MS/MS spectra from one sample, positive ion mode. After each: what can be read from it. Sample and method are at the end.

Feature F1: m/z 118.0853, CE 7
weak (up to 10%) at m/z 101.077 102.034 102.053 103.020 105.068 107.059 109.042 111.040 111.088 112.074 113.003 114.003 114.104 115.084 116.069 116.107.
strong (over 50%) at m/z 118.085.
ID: The ion is C5H12NO2+. This scan alone may not settle the call. Retention time: 12.3 min.

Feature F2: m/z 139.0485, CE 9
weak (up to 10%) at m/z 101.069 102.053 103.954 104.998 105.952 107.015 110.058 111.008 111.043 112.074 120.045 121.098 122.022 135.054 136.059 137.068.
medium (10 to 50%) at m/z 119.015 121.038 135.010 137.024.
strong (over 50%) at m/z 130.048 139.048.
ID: Ion formula probably C6H7N2O2+. This spectrum alone may not be enough to confirm it. Retention time: 11.8 min.

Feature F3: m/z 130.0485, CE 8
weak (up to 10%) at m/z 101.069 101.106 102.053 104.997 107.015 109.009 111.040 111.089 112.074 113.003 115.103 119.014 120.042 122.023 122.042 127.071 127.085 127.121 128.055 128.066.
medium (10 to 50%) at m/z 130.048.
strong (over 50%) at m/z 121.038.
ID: Ion formula probably C5H8NO3+. This scan alone may not settle the call. Much of the strong signal is not assigned to this ion. Retention time: 12.2 min.

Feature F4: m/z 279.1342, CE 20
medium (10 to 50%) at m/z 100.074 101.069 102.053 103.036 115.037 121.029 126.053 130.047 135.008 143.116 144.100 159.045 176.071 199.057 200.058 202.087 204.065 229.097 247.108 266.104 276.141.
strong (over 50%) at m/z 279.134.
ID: Reads as calcium adduct ion (CaC11H24N2O2Na+). Estimated probability 0.51. Retention time: 12.3 min.

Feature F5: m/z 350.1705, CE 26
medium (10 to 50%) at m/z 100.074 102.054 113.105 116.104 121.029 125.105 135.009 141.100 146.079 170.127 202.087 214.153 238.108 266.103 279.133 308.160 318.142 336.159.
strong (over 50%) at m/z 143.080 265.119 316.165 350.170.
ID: Mass differences fit C2H2O to 308.160. Fragments with one fitting formula: 170.127 C8H16N3O+, 146.079 C6H12NO3+, 143.080 C6H11N2O2+, 102.054 C4H8NO2+. Retention time: 12.5 min.

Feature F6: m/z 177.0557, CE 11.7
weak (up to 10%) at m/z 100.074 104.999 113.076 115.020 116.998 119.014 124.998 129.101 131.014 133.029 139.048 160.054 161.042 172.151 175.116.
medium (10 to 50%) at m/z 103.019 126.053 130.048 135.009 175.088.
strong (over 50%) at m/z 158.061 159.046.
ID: Reads as iron adduct ion (FeC6H17O2+). This scan alone may not settle the call. Estimated probability 0.83. Retention time: 12.5 min.

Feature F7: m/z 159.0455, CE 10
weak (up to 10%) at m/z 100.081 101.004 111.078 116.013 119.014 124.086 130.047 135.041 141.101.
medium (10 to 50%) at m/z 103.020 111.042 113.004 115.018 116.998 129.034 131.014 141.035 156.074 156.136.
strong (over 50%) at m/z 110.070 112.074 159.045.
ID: Mass differences fit C2H4 to 131.014, CH2O to 129.034, C3H6 to 116.998, CH4S to 111.042. Fragments with one fitting formula: 110.070 C5H8N3+. Retention time: 12.1 min.

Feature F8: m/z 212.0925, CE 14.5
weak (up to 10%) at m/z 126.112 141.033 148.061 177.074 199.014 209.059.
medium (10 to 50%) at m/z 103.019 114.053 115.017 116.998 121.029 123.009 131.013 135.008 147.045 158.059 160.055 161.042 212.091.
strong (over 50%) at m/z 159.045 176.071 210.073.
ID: Mass differences fit 2 H2O to 176.071, C3H9NO2 to 121.029. Retention time: 12.1 min.

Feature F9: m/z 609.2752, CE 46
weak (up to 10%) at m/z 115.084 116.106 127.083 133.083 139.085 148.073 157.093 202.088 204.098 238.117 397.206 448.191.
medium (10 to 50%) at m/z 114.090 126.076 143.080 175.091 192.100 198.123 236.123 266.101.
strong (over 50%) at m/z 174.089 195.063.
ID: Tentatively Reserpine, COC(=O)C1C2CC3c4[nH]c5cc(OC)ccc5c4CCN3CC2CC(OC(=O)c2cc(OC)c(OC)c(OC)c2)C1OC (C33H40N2O9, [M+H]+). Estimated probability 0.60. Retention time: 12.1 min.
Peak formulas, by exact mass: 448.191 = C23H30NO8+ (C10H11NO lost) | 266.101 = C13H16NO5+ | 195.063 = C10H11O4+ | 192.100 = C11H14NO2+ | 143.080 = C6H11N2O2+ | 139.085 = C7H11N2O+ | 116.106 = C6H14NO+ | 114.090 = C6H12NO+
Ranked candidates for C33H40N2O9 [M+H]+: Reserpine, COC(=O)C1C2CC3c4[nH]c5cc(OC)ccc5c4CCN3CC2CC(OC(=O)c2cc(OC)c(OC)c(OC)c2)C1OC (60%) | Methoserpidine, COC(=O)C1C2CC3c4[nH]c5ccc(OC)cc5c4CCN3CC2CC(OC(=O)c2cc(OC)c(OC)c(OC)c2)C1OC (12%) | other (28%)

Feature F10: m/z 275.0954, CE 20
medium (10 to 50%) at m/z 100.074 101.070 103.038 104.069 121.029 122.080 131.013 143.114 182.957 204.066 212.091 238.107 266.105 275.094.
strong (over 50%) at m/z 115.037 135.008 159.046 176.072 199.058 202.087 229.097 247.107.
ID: Fragments with one fitting formula: 122.080 C4H12NO3+, 104.069 C4H10NO2+, 103.038 C4H7O3+. Retention time: 12.2 min.

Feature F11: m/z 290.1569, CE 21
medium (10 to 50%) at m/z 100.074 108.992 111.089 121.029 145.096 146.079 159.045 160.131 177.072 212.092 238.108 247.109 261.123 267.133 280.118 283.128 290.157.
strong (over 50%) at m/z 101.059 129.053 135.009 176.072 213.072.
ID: Ion formula probably C13H24NO6+. This spectrum alone may not be enough to confirm it. Retention time: 11.9 min.

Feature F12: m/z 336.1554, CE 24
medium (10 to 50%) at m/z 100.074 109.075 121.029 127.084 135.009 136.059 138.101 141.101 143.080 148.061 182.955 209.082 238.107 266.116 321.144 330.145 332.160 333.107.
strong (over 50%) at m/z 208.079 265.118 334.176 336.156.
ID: Fragments with one fitting formula: 143.080 C6H11N2O2+, 138.101 C7H12N3+, 109.075 C6H9N2+. Retention time: 12.1 min.

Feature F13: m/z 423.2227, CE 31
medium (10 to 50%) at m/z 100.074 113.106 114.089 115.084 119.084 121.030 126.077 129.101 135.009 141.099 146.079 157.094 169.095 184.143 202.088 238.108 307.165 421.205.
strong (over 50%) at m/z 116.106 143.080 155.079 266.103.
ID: Fragments with one fitting formula: 146.079 C6H12NO3+, 143.080 C6H11N2O2+, 129.101 C6H13N2O+, 119.084 C9H11+, 113.106 C6H13N2+. Retention time: 11.7 min.

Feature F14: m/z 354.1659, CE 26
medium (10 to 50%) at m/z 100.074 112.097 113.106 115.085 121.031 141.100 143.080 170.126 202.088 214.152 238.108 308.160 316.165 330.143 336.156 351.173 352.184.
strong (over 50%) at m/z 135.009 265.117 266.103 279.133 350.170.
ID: Mass differences fit H2O to 336.156, CH2O2 to 308.160, C2H5NO2 to 279.133. Fragments with one fitting formula: 143.080 C6H11N2O2+, 115.085 C5H11N2O+, 113.106 C6H13N2+. Retention time: 12.1 min.

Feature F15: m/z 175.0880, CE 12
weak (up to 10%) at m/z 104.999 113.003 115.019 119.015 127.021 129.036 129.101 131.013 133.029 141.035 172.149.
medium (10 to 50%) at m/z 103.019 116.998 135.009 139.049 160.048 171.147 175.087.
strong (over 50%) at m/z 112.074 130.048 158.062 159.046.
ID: Mass differences fit NH3 to 158.062. Retention time: 12.2 min.

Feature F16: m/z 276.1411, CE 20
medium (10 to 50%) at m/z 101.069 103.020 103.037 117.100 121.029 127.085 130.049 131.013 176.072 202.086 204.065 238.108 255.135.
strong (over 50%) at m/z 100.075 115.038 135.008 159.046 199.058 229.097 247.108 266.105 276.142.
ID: Fragments with one fitting formula: 130.049 C5H8NO3+, 115.038 C5H7O3+, 103.037 C4H7O3+, 101.069 C4H9N2O+. Retention time: 12.2 min.

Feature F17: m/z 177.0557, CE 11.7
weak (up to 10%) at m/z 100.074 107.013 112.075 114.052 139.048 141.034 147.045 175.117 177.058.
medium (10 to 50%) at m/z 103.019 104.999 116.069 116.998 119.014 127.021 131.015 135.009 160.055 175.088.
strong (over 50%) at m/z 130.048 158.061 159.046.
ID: Reads as aluminium adduct ion (AlC5H12NO4+). This scan alone may not settle the call. Estimated probability 0.71. Retention time: 11.9 min.

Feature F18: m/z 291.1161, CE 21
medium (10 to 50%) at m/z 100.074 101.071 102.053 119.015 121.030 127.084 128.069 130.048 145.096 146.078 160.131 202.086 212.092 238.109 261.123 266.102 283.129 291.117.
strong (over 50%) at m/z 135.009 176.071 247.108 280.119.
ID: The ion is C11H19N2O7+. This ion alone may not settle the call. Retention time: 12.5 min.

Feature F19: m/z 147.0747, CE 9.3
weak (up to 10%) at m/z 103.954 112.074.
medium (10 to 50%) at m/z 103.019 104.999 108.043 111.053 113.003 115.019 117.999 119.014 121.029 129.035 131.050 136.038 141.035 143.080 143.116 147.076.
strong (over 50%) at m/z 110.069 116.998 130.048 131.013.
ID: Mass differences fit NH3 to 130.048, 2 H2O to 111.053. Retention time: 12.4 min.

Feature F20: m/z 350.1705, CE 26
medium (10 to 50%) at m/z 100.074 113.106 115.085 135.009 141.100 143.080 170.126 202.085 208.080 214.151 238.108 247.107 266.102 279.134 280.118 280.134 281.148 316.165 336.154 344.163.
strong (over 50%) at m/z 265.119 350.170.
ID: Fragments with one fitting formula: 143.080 C6H11N2O2+, 115.085 C5H11N2O+, 113.106 C6H13N2+. Retention time: 11.9 min.

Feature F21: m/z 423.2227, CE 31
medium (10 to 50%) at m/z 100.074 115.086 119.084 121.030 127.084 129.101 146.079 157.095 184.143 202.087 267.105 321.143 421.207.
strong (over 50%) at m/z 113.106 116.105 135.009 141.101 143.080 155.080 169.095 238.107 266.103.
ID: Fragments with one fitting formula: 146.079 C6H12NO3+, 143.080 C6H11N2O2+, 119.084 C9H11+, 115.086 C5H11N2O+, 113.106 C6H13N2+. Retention time: 12.5 min.

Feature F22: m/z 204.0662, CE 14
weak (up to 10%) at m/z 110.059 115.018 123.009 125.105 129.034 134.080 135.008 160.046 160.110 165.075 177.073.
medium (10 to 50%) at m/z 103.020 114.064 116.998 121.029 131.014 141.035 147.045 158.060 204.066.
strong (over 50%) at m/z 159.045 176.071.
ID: Mass differences fit CO to 176.071, CH3NO to 159.045, CH2O2 to 158.060. Retention time: 12.2 min.

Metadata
Organism or sample type: Homo sapiens
Mass spectrometer: Agilent 6550 QTOF
Sample: material: follicular fluid; method: HILIC positive mode; fertility status: Control; sample source: Follicular fluid
Title: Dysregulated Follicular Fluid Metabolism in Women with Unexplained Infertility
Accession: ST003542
